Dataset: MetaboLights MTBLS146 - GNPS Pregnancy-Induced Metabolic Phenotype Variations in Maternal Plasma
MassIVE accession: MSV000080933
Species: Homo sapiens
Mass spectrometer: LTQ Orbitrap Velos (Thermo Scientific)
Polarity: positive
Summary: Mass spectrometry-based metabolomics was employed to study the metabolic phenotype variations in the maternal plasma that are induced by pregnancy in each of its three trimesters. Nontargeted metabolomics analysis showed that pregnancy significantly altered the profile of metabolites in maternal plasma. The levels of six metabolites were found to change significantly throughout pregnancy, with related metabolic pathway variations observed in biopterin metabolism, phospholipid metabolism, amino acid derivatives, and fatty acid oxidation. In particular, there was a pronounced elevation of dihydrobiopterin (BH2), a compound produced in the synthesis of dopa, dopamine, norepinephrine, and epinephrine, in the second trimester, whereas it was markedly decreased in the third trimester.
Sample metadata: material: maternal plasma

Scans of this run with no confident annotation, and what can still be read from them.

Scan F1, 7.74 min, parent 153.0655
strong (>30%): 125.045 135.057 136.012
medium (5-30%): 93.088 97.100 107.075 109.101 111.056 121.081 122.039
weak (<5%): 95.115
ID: Ion formula probably C7H9N2O2+. This scan alone may not settle the call. Much of the strong signal is not assigned to this ion.

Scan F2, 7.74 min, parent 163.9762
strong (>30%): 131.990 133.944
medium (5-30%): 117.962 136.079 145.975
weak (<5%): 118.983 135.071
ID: Reads as inorganic or metal-containing ion. This scan alone may not settle the call. Confidence 0.72.

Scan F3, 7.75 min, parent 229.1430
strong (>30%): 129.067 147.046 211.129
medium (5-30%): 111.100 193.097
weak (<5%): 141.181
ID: Ion formula C12H21O4+; adduct and structure open. This scan alone may not settle the call.

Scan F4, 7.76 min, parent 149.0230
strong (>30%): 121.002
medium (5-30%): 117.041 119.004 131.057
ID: Ion formula probably C8H5O3+. This scan alone may not settle the call. Much of the strong signal is not assigned to this ion.

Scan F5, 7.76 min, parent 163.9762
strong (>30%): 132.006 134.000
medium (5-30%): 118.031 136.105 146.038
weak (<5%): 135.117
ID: Reads as inorganic or metal-containing ion. This scan alone may not settle the call. Confidence 0.70.

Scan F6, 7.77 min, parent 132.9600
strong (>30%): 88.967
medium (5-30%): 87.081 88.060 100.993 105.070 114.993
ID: Reads as inorganic or metal-containing ion. This scan alone may not settle the call. Confidence 0.78.

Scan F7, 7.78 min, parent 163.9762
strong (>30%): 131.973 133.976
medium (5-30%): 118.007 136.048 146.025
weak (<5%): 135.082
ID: Reads as inorganic or metal-containing ion. This scan alone may not settle the call. Confidence 0.72.

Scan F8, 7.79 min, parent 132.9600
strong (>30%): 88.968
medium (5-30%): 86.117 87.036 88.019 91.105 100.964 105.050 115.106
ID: Reads as inorganic or metal-containing ion. This scan alone may not settle the call. Confidence 0.78.
